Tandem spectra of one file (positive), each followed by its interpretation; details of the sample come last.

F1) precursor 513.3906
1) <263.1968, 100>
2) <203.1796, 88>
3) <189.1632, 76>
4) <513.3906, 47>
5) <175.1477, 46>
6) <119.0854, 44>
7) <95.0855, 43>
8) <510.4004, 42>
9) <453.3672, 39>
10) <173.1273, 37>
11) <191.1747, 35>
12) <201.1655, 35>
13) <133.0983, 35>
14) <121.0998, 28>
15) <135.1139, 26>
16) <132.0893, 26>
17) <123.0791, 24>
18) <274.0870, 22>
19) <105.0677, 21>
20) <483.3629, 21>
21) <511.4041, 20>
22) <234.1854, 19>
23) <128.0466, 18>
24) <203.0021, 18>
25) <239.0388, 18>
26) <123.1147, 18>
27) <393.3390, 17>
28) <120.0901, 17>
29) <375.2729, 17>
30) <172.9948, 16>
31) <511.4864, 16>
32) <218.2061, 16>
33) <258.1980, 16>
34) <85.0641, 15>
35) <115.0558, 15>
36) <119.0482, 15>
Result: Tentative composition C33H53O4+. RT 492 s.

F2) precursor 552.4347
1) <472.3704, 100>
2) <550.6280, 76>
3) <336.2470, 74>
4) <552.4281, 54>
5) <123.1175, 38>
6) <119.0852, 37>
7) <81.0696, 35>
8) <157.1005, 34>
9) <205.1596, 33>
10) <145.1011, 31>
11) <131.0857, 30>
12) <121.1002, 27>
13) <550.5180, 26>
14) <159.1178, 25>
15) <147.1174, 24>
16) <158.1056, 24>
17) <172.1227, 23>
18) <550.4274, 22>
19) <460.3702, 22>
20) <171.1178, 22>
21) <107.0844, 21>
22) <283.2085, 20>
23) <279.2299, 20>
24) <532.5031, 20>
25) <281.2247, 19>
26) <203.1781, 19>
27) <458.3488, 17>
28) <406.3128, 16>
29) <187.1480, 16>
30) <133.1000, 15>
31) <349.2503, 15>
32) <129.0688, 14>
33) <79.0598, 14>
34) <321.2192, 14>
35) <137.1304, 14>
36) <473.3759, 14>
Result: By mass alone: 157.1005 C12H13+, 145.1011 C11H13+, 133.1000 C10H13+, 129.0688 C10H9+, 121.1002 C9H13+, 119.0852 C9H11+, 107.0844 C8H11+, 81.0696 C6H9+. RT 499 s.

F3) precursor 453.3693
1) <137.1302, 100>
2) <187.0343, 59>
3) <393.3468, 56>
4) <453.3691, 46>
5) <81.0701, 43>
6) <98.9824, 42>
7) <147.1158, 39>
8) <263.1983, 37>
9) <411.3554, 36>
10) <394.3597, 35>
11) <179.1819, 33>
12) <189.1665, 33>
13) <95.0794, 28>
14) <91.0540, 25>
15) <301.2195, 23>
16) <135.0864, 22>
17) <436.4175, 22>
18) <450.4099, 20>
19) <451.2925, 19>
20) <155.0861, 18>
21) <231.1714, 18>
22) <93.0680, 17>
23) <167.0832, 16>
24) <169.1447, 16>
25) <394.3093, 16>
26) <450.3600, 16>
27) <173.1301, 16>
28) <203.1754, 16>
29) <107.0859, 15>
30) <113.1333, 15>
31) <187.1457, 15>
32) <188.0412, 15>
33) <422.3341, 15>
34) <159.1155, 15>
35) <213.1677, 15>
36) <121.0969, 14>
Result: Mass differences fit C2H2O to 411.3554, C2H4O2 to 393.3468. By mass alone: 159.1155 C12H15+, 147.1158 C11H15+, 91.0540 C7H7+, 81.0701 C6H9+. Commonly read as 91.0540 (benzyl or tropylium), though other structures fit. RT 491 s.

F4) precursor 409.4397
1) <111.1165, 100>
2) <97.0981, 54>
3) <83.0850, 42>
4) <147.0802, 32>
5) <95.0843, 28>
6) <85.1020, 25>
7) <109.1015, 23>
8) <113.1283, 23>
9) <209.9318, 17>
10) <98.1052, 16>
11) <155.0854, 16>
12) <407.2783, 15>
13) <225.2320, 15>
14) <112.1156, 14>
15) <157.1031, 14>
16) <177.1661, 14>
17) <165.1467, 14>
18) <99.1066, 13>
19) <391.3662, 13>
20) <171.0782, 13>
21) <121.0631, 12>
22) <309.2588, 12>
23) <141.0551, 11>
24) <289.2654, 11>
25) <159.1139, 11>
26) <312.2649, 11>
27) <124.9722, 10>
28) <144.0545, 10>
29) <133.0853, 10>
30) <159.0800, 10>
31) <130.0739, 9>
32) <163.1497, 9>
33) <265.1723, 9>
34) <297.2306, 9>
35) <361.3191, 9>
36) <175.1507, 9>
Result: Tentative composition C28H57O+. RT 520 s.

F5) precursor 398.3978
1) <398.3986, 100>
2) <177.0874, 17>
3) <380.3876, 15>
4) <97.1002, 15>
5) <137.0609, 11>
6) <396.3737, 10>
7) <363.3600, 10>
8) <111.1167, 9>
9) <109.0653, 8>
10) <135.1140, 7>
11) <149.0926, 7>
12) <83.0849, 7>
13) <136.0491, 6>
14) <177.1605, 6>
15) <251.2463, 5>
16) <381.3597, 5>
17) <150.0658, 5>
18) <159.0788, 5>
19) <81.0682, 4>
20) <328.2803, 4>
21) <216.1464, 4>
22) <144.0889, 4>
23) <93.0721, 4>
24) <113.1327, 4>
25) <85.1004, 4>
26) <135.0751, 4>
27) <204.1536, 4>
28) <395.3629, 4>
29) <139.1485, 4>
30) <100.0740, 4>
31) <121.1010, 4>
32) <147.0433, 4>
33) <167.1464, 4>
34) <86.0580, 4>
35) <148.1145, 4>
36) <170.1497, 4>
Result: Tentative composition C25H52NO2+. RT 513 s.

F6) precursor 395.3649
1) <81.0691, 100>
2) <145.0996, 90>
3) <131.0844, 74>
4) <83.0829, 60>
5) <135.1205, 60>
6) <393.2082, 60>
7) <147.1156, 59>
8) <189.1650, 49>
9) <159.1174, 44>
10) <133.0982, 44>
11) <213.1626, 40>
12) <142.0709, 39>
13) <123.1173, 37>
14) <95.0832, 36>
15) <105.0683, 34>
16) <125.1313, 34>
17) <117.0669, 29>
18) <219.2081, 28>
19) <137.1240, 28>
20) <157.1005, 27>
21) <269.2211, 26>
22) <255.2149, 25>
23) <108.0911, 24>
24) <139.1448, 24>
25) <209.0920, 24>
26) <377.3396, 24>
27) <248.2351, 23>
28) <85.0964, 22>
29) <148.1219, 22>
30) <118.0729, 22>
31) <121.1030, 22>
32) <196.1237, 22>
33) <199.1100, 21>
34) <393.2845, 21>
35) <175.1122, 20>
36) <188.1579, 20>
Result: By mass alone: 157.1005 C12H13+, 147.1156 C11H15+, 145.0996 C11H13+, 131.0844 C10H11+, 125.1313 C9H17+, 105.0683 C8H9+, 81.0691 C6H9+. Candidate ion formulas, none certain: C29H47+ (score 0.21, explains 47%). RT 518 s.

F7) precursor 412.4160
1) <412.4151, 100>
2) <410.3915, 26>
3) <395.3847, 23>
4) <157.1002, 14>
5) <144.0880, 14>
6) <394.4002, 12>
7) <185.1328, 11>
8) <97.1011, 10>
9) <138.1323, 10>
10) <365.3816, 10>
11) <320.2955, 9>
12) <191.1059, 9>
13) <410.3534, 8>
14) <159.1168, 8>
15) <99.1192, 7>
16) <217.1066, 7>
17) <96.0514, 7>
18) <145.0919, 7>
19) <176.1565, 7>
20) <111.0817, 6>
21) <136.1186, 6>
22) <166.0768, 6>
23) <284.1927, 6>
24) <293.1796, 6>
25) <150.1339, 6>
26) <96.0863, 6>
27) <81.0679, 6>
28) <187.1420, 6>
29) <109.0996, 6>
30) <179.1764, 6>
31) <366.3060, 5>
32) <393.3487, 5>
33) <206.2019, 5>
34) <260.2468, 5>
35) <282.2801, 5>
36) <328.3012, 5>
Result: By mass alone: 157.1002 C12H13+, 109.0996 C8H13+, 97.1011 C7H13+. RT 501 s.

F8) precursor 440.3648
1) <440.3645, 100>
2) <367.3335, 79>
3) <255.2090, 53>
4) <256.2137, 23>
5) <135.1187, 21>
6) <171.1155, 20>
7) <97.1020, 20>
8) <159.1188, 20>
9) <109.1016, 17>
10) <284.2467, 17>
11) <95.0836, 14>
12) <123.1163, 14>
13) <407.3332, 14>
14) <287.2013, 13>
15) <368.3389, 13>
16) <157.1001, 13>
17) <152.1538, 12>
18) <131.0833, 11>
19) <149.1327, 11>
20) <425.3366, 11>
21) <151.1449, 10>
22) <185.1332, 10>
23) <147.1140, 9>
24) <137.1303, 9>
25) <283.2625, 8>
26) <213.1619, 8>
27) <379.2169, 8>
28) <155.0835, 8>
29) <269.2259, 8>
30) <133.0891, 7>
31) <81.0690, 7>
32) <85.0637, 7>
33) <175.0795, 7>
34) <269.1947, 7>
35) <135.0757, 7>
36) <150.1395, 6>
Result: By mass alone: 171.1155 C13H15+, 157.1001 C12H13+, 155.0835 C12H11+, 123.1163 C9H15+, 81.0690 C6H9+. RT 499 s.

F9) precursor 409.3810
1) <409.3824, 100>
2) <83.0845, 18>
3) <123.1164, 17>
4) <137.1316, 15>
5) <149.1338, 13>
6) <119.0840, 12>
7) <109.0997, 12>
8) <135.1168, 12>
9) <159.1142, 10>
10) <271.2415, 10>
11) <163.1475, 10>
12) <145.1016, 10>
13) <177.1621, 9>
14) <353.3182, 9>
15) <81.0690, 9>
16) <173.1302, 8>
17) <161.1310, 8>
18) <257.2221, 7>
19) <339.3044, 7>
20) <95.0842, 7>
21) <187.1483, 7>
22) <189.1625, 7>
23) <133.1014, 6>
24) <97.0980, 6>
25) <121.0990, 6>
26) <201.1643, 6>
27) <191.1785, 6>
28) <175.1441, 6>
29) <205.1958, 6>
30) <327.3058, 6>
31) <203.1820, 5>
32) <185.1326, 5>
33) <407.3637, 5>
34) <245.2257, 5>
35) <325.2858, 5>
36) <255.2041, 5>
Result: Tentative composition C30H49+. RT 503 s.
Peak assignments: m/z 81.0690 C6H9+ | m/z 83.0845 C6H11+ | m/z 95.0842 C7H11+ | m/z 109.0997 C8H13+ | m/z 119.0840 C9H11+ | m/z 123.1164 C9H15+ | m/z 137.1316 C10H17+ | m/z 161.1310 C12H17+ | m/z 163.1475 C12H19+ | m/z 173.1302 C13H17+ | m/z 177.1621 C13H21+ | m/z 189.1625 C14H21+ | m/z 191.1785 C14H23+ | m/z 245.2257 C18H29+ | m/z 271.2415 C20H31+ | m/z 325.2858 C24H37+ (loss of C6H12) | m/z 353.3182 C26H41+ (loss of C4H8) | m/z 409.3824 C30H49+ (precursor)

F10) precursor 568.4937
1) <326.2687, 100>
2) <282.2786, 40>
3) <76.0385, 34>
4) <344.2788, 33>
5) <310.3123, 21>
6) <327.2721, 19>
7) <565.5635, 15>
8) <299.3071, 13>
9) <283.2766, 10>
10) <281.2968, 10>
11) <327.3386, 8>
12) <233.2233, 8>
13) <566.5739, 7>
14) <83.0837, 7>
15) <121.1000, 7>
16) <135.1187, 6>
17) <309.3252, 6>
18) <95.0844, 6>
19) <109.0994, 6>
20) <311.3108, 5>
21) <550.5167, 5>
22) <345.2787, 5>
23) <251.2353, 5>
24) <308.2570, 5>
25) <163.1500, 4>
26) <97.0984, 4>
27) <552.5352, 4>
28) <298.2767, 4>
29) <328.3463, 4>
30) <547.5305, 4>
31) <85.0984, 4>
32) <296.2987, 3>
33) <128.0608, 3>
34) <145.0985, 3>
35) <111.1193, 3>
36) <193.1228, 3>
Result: Tentative composition C34H66NO5+. A better scan would help confirm this. RT 523 s.

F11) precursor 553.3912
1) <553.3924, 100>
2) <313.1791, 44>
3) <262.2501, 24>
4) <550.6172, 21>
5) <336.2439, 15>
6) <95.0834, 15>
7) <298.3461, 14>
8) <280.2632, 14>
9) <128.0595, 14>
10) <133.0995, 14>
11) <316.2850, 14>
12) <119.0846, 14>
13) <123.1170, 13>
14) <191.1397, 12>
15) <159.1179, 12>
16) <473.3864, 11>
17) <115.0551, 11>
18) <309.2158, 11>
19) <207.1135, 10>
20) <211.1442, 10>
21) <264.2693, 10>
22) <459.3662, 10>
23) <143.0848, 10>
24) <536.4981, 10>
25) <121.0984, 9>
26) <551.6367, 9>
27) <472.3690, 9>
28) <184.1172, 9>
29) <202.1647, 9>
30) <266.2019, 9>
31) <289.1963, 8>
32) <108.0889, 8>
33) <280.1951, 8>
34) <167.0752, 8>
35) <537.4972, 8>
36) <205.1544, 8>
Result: By mass alone: 143.0848 C11H11+, 133.0995 C10H13+, 119.0846 C9H11+. RT 486 s.

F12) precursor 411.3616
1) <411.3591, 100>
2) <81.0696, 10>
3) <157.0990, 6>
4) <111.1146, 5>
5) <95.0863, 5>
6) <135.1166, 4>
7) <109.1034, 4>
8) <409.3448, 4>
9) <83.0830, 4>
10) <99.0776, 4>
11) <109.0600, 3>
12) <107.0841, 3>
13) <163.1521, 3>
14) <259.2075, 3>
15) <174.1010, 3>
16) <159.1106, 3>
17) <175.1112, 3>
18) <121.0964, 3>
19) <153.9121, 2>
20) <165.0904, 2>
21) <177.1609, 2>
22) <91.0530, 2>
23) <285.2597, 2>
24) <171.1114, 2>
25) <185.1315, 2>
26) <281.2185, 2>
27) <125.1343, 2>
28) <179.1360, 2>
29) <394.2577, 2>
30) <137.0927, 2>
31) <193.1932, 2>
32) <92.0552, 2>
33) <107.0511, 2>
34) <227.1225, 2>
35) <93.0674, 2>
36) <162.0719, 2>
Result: Tentative composition C29H47O+. RT 495 s.

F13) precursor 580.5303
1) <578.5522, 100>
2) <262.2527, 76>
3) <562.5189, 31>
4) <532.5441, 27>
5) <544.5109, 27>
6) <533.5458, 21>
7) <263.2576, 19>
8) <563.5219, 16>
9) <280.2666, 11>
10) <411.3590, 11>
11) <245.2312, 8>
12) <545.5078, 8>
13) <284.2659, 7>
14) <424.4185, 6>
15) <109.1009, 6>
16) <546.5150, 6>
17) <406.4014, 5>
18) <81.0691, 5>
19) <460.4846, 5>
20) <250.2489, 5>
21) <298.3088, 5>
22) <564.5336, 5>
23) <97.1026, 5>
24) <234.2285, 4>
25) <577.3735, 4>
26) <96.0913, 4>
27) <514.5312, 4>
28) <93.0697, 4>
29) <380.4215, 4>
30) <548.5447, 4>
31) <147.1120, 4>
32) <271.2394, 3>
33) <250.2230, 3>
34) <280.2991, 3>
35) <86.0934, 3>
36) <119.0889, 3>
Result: Mass differences fit H2O to 562.5189. By mass alone: 109.1009 C8H13+. RT 527 s.

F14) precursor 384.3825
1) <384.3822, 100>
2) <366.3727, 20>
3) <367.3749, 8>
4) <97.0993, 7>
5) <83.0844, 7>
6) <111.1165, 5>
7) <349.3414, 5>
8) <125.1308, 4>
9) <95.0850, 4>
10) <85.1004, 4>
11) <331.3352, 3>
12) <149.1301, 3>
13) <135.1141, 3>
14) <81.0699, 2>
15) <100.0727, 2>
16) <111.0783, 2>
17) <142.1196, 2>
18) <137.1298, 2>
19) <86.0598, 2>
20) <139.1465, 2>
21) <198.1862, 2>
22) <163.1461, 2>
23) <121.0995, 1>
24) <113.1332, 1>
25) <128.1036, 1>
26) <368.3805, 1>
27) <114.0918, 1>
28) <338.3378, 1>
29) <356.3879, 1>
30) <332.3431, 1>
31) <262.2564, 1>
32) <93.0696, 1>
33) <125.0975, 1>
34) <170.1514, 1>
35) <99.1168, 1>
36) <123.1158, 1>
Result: Tentative composition C24H50NO2+. A better scan would help confirm this. RT 491 s.

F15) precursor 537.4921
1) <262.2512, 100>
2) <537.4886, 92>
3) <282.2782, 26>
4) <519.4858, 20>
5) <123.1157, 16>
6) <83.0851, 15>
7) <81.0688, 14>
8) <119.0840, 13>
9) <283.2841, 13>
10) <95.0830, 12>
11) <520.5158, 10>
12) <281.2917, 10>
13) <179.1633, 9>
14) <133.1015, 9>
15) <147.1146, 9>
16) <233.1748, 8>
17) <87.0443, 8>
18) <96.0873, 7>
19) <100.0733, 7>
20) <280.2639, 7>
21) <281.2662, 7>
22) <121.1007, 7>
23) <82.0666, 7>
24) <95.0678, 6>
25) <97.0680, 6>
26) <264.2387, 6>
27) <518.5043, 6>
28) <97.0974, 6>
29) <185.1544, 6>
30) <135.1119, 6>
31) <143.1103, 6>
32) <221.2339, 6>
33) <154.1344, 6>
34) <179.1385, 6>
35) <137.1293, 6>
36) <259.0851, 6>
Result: By mass alone: 123.1157 C9H15+, 121.1007 C9H13+, 119.0840 C9H11+, 87.0443 C4H7O2+, 83.0851 C6H11+, 81.0688 C6H9+. RT 515 s.

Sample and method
Source: Homo sapiens
Instrument: maXis
Material: feces (swab extract)
Extract: 90% ethanol
Project: AMG 500 09202016
